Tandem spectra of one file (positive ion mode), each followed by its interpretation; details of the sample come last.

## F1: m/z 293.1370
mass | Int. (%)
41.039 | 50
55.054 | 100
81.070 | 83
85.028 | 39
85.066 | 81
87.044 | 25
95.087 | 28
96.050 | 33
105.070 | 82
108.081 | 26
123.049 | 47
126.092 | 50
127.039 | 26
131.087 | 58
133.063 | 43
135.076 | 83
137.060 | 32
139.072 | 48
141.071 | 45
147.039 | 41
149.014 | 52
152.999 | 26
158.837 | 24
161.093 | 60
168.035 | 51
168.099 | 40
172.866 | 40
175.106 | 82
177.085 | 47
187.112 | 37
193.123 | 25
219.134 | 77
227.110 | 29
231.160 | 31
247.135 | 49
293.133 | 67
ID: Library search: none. No formula scored well. Neutral losses: C5H8O4 to 161.093. Small ions: 137.060 C8H9O2+, 127.039 C6H7O3+, 105.070 C8H9+, 87.044 C4H7O2+, 81.070 C6H9+, 55.054 C4H7+.

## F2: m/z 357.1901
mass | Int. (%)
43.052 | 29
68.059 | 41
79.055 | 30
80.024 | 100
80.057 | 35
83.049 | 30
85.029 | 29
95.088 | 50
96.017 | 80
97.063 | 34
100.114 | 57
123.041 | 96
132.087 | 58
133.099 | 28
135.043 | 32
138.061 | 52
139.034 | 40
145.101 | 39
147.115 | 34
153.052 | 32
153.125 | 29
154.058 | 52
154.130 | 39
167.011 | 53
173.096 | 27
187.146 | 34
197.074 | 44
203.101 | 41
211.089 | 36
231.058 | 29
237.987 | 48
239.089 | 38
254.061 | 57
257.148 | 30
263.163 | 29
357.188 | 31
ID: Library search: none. No formula scored well. Small ions: 145.101 C11H13+, 83.049 C5H7O+, 80.024 C3H2N3+.

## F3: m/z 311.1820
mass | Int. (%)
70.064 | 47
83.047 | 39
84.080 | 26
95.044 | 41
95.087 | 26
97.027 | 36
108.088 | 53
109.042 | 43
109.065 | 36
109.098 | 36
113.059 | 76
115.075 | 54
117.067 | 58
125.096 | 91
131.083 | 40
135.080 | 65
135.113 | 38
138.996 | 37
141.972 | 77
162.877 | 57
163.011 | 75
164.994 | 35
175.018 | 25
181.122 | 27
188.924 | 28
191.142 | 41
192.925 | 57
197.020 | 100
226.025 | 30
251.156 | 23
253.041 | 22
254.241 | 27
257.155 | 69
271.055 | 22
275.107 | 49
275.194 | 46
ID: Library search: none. No formula scored well. Small ions: 135.113 C5H15N2O2+, 125.096 C8H13O+, 115.075 C6H11O2+, 109.065 C7H9O+, 84.080 C5H10N+. Often a marker: 84.080 (lysine or pipecolate immonium); isomers are possible.

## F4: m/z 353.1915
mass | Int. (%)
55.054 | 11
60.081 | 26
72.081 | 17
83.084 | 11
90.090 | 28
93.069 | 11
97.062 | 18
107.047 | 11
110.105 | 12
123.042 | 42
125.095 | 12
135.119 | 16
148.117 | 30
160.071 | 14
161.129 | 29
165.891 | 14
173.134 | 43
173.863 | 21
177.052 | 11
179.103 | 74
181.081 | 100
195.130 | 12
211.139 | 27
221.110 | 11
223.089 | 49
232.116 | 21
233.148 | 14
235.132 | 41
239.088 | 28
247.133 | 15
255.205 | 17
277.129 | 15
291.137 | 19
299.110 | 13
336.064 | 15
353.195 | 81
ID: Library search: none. No formula scored well. Small ions: 161.129 C7H17N2O2+, 55.054 C4H7+.

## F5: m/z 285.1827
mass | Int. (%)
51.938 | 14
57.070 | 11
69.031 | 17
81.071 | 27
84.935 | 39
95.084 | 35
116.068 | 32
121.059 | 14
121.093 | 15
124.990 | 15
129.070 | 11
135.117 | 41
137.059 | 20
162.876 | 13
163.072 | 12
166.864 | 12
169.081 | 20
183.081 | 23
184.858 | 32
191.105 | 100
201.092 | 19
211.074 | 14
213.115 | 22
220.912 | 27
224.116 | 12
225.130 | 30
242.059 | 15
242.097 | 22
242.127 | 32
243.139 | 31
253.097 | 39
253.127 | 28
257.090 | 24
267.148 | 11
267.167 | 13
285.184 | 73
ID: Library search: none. No formula scored well. Small ions: 137.059 C8H9O2+, 135.117 C10H15+, 57.070 C4H9+.

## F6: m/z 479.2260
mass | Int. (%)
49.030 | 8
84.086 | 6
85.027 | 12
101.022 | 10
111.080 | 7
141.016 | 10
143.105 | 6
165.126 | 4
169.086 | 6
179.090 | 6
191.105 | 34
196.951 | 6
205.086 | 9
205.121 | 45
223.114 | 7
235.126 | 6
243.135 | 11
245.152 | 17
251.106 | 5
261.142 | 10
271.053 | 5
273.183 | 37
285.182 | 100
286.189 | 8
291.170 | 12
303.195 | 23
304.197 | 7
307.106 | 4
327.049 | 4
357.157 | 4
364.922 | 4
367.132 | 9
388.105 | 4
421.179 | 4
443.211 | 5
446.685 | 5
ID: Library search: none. No formula scored well. Neutral losses: C6H8O6 to 303.195. Small ions: 169.086 C9H13O3+, 111.080 C7H11O+.

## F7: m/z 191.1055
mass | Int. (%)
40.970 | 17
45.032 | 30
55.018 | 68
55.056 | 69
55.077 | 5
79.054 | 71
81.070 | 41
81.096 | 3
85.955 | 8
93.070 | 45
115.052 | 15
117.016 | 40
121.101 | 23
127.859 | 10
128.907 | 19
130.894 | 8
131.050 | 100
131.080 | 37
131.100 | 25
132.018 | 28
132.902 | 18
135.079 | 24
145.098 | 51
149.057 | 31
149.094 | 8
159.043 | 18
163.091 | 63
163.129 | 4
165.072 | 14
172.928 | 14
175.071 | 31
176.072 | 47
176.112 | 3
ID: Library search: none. No formula scored well. Small ions: 121.101 C9H13+, 81.070 C6H9+, 79.054 C6H7+, 55.018 C3H3O+.

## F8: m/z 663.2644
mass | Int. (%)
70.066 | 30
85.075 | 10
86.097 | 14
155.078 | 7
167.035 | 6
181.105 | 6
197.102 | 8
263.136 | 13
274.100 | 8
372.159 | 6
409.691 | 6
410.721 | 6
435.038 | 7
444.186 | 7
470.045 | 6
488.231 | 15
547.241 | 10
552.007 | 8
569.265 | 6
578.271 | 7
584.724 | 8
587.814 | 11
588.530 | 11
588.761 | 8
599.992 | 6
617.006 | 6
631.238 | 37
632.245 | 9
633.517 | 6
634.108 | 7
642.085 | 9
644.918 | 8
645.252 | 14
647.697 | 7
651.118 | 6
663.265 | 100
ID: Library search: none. No formula scored well. Neutral losses: H2O to 645.252, CH4O to 631.238.

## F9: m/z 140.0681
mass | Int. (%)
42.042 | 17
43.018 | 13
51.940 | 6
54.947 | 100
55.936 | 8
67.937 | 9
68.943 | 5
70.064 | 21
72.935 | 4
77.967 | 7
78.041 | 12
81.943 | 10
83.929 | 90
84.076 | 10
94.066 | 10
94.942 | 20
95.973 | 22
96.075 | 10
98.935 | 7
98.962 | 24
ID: Likely inorganic or metal-containing ion. Estimated probability 0.80.

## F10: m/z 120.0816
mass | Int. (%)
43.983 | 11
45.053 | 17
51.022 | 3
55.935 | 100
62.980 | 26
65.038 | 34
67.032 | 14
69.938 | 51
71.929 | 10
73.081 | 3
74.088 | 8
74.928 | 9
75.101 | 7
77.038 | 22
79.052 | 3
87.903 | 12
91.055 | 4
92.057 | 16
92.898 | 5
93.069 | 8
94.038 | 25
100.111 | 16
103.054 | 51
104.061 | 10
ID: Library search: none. No formula scored well. Small ions: 103.054 C8H7+, 77.038 C6H5+, 65.038 C5H5+.

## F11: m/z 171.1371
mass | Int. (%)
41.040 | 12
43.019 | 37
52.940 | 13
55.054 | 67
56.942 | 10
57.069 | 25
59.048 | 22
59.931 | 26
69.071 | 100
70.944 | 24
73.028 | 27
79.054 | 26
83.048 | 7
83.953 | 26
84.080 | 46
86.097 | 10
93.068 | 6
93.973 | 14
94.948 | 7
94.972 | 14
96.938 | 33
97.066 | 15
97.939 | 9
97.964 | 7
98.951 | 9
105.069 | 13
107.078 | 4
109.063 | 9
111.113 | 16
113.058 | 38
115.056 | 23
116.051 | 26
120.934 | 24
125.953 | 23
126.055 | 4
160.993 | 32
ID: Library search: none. No formula scored well. Small ions: 73.028 C3H5O2+, 55.054 C4H7+.

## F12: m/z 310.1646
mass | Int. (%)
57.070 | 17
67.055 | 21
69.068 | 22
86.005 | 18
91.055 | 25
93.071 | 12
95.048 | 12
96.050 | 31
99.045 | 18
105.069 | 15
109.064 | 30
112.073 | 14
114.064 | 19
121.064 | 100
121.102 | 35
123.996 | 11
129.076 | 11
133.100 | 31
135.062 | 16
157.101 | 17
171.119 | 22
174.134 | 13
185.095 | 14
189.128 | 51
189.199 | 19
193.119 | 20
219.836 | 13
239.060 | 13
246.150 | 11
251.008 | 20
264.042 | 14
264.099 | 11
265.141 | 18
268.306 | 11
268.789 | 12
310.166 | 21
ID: Ion formula C16H24NO5+; adduct and structure open.

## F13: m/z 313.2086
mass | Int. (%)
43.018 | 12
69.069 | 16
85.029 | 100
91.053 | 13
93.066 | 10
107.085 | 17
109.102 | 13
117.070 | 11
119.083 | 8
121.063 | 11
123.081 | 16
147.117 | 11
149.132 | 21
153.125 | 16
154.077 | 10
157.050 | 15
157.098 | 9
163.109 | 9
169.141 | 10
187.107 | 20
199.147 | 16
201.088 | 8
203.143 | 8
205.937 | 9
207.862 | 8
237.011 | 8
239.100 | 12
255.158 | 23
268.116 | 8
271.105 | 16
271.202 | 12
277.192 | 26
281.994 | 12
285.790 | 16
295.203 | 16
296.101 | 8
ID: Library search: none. No formula scored well. Small ions: 85.029 C4H5O2+, 69.069 C5H9+, 43.018 C2H3O+.

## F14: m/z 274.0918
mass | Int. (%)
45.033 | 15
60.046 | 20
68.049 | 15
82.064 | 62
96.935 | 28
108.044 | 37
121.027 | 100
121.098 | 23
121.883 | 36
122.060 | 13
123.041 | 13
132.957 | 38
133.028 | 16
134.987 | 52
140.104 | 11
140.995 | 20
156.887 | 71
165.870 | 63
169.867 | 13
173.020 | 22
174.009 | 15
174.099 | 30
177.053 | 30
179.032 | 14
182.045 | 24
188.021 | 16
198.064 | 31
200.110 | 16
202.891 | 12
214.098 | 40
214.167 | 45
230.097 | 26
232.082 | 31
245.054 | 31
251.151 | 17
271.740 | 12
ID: Ion formula probably C11H16NO7+. Much of the strong signal is not assigned to this ion.

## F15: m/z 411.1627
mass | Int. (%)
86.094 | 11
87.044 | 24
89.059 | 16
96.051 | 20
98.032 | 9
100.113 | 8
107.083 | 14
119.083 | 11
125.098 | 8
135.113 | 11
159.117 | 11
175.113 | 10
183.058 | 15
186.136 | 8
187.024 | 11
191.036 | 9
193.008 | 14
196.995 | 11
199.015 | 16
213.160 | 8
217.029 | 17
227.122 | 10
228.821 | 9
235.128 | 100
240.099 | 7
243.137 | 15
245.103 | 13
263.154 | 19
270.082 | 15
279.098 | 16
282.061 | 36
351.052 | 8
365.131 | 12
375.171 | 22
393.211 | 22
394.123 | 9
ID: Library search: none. No formula scored well. Small ions: 159.117 C12H15+, 135.113 C5H15N2O2+, 89.059 C4H9O2+, 87.044 C4H7O2+. Often a marker: 89.059 (polyethylene glycol unit); isomers are possible.

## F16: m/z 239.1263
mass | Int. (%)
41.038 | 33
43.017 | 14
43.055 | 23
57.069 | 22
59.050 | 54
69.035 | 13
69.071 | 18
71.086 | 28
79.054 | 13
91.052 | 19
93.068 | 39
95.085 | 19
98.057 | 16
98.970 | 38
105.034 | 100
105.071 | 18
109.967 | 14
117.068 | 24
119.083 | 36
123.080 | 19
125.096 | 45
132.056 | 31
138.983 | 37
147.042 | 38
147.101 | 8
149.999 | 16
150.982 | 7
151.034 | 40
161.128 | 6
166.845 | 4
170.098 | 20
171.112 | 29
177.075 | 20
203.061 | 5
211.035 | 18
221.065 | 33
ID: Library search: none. No formula scored well. Neutral losses: C6H10O4 to 93.068. Small ions: 171.112 C8H15N2O2+, 125.096 C8H13O+, 79.054 C6H7+, 71.086 C5H11+, 41.038 C3H5+.

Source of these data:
Source: Homo sapiens
Mass spectrometer: 6545 Q-TOF LC/MS
Project: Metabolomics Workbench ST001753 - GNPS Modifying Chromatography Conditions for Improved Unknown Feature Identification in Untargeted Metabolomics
Tags: GNPS
